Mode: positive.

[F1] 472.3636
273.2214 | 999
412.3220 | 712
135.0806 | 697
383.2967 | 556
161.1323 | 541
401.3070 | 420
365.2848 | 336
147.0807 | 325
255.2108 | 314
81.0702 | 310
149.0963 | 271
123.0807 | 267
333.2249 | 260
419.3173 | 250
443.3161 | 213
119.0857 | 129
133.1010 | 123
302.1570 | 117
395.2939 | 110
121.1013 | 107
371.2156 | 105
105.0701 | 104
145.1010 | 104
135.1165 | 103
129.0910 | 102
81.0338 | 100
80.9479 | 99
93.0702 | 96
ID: Fragments with one fitting formula: 161.1323 C12H17+, 149.0963 C10H13O+, 145.1010 C11H13+, 135.1165 C10H15+, 135.0806 C9H11O+, 133.1010 C10H13+, 123.0807 C8H11O+, 121.1013 C9H13+, 119.0857 C9H11+, 105.0701 C8H9+, 93.0702 C7H9+, 81.0702 C6H9+, 81.0338 C5H5O+. Retention 255 s.

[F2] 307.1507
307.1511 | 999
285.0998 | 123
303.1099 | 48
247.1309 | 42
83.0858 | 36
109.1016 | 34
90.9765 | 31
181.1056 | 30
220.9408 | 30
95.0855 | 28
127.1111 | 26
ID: Neutral losses: C2H4O2 to 247.1309. Fragments with one fitting formula: 109.1016 C8H13+, 95.0855 C7H11+, 83.0858 C6H11+. Retention 243 s.

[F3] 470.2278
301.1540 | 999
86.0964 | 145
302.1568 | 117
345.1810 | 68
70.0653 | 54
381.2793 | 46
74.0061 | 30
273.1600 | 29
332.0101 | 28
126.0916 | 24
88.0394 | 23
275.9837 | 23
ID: Fragments with one fitting formula: 86.0964 C5H12N+, 70.0653 C4H8N+. Retention 225 s.

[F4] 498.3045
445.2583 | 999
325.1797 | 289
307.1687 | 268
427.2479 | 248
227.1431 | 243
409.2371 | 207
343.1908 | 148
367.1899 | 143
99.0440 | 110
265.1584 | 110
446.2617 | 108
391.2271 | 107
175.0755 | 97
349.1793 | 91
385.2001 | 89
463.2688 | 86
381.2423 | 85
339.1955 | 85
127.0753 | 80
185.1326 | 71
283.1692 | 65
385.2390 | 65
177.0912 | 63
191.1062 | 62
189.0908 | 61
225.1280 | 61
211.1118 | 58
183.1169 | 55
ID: Ion C26H44NO8+, likely [M+NH4]+ of C26H40O8; structure open. Confidence 0.81. Retention 228 s.
Peaks: 99.0440: C5H7O2+; 127.0753: C7H11O2+; 175.0755: C11H11O2+; 177.0912: C11H13O2+; 183.1169: C14H15+; 185.1326: C14H17+; 189.0908: C12H13O2+; 191.1062: C12H15O2+; 211.1118: C15H15O+; 225.1280: C16H17O+; 227.1431: C16H19O+; 265.1584: C19H21O+; 367.1899: C23H27O4+; 381.2423: C25H33O3+; 385.2001: C23H29O5+; 385.2390: C24H33O4+; 409.2371: C26H33O4+; 427.2479: C26H35O5+; 445.2583: C26H37O6+; 463.2688: C26H39O7+

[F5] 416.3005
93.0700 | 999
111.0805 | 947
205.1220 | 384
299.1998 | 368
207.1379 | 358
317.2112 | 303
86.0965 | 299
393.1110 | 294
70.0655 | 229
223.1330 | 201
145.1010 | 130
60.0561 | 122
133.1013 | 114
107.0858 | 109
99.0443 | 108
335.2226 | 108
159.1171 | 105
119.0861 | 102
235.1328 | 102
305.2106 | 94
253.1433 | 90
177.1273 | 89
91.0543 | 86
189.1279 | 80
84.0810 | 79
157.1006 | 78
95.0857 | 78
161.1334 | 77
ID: Ranked ion formulas (unconfirmed): C22H42NO6+ (91% of fragment height). Under C22H42NO6+: fragments: 335.2226 C20H31O4+, 317.2112 C20H29O3+, 305.2106 C19H29O3+, 299.1998 C20H27O2+, 223.1330 C13H19O3+, 207.1379 C13H19O2+, 205.1220 C13H17O2+, 189.1279 C13H17O+, 177.1273 C12H17O+, 161.1334 C12H17+, 159.1171 C12H15+, 157.1006 C12H13+, 145.1010 C11H13+, 133.1013 C10H13+, 119.0861 C9H11+, 111.0805 C7H11O+, 107.0858 C8H11+, 99.0443 C5H7O2+, 95.0857 C7H11+, 93.0700 C7H9+, 91.0543 C7H7+, 86.0965 C5H12N+, 84.0810 C5H10N+, 70.0655 C4H8N+. Retention 222 s.

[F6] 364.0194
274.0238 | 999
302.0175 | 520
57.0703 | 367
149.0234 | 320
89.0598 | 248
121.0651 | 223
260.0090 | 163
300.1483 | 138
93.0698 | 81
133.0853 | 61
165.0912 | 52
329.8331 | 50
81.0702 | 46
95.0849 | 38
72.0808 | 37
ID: Tentative composition C14H10ClF3NO5+. This ion alone may not settle the call. Confidence 0.90. Retention 262 s.
Peaks: 57.0703: C4H9+; 81.0702: C6H9+; 89.0598: C4H9O2+; 93.0698: C7H9+; 149.0234: C8H5O3+; 260.0090: C11H6ClF3NO+; 274.0238: C12H8ClF3NO+; 302.0175: C13H8ClF3NO2+

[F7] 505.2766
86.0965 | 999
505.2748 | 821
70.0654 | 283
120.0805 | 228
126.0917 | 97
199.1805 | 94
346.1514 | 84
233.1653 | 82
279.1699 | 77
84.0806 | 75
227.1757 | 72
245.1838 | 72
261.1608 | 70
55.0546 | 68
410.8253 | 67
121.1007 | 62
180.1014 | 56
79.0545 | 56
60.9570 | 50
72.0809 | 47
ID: Ranked ion formulas (unconfirmed): C23H41N2O10+ (88% of fragment height). Fragments with one fitting formula: 126.0917 C7H12NO+, 121.1007 C9H13+, 120.0805 C8H10N+, 86.0965 C5H12N+, 84.0806 C5H10N+, 79.0545 C6H7+, 70.0654 C4H8N+, 55.0546 C4H7+. Retention 233 s.

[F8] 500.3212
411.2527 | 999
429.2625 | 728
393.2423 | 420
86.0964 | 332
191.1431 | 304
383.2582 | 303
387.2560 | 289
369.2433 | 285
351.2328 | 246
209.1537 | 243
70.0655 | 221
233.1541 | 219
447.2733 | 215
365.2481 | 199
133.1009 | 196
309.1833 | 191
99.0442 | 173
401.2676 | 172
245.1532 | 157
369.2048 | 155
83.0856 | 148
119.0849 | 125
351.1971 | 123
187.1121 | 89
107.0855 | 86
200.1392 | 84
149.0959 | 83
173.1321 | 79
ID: Tentative composition C26H46NO8+. Confidence 0.81. Retention 233 s.
Peaks: 83.0856: C6H11+; 99.0442: C5H7O2+; 107.0855: C8H11+; 119.0849: C9H11+; 133.1009: C10H13+; 149.0959: C10H13O+; 173.1321: C13H17+; 187.1121: C13H15O+; 191.1431: C13H19O+; 209.1537: C13H21O2+; 233.1541: C15H21O2+; 245.1532: C16H21O2+; 351.2328: C24H31O2+; 365.2481: C25H33O2+; 369.2048: C23H29O4+; 369.2433: C24H33O3+; 383.2582: C25H35O3+; 401.2676: C25H37O4+; 411.2527: C26H35O4+; 429.2625: C26H37O5+; 447.2733: C26H39O6+

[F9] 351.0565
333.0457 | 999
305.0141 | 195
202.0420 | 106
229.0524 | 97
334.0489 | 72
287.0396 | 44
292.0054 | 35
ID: Ranked ion formulas (unconfirmed): C16H16ClN2O3S+ (91% of fragment height). Neutral losses: H2O to 333.0457, C2H6O to 305.0141. Retention 231 s.

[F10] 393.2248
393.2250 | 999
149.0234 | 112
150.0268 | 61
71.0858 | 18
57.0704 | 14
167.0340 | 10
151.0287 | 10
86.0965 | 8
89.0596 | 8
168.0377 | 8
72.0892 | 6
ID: Fragments with one fitting formula: 89.0596 C4H9O2+, 86.0965 C5H12N+, 71.0858 C5H11+, 57.0704 C4H9+. Retention 221 s.

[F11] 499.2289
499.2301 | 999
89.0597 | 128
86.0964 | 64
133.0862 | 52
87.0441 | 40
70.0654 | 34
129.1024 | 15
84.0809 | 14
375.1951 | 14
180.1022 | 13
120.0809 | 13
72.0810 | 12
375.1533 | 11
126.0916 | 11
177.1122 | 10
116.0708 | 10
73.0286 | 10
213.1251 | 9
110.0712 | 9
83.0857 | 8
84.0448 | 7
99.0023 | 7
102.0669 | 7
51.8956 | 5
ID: Fragments with one fitting formula: 133.0862 C6H13O3+, 129.1024 C6H13N2O+, 126.0916 C7H12NO+, 120.0809 C8H10N+, 116.0708 C5H10NO2+, 110.0712 C5H8N3+, 89.0597 C4H9O2+, 87.0441 C4H7O2+, 86.0964 C5H12N+, 84.0809 C5H10N+, 84.0448 C4H6NO+, 83.0857 C6H11+, 73.0286 C3H5O2+, 72.0810 C4H10N+, 70.0654 C4H8N+. Retention 221 s.

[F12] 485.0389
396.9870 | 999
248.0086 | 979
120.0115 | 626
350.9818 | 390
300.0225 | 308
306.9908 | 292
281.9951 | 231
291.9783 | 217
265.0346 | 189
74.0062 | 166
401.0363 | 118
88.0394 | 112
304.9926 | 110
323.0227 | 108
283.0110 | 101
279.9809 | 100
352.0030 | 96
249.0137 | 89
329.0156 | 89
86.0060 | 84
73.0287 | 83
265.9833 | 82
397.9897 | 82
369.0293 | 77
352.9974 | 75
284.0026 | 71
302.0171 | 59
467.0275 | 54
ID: Fragments with one fitting formula: 88.0394 C3H6NO2+, 73.0287 C3H5O2+. Retention 253 s.

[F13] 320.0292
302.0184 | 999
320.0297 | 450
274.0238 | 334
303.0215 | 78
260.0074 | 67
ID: Ranked ion formulas (unconfirmed): C14H10F3KNO2+ (84% of fragment height). Top candidate: [M+K]+ of C14H10F3NO2. Under C14H10F3KNO2+: peaks explained: 302.0184 C14H8F3KNO+, 274.0238 C13H8F3KN+, 260.0074 C12H6F3KN+. Neutral losses: H2O to 302.0184, CH2O2 to 274.0238. Retention 261 s.

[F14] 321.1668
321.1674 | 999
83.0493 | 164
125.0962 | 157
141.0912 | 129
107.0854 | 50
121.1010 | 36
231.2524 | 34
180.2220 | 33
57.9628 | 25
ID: Fragments with one fitting formula: 141.0912 C8H13O2+, 125.0962 C8H13O+, 121.1010 C9H13+, 107.0854 C8H11+, 83.0493 C5H7O+. Retention 253 s.

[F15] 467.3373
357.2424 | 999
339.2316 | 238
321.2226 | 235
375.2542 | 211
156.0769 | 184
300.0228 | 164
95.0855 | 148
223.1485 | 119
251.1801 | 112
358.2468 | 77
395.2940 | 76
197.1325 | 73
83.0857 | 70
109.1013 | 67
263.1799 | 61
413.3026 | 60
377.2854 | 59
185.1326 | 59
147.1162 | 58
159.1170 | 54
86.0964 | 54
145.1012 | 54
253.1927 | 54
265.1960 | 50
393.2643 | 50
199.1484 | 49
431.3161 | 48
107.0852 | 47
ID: Tentative composition C27H47O6+. Much of the strong signal is not assigned to this ion. Retention 252 s.

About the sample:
Organism: Homo sapiens
Acquired on: Q Exactive
Study design: Human stool samples were stored either dry or in buffer to optimise fecal metabolomics sample handling. Paired samples from the same specimens were compared between the two storage conditions, alongside blanks, washes and standard mixes.
Run details: material: stool; treatment: stored in buffer; method: C18 RP UHPLC positive, Q Exactive
Dataset: Neurogerm Core buffer-stored samples.
Keywords: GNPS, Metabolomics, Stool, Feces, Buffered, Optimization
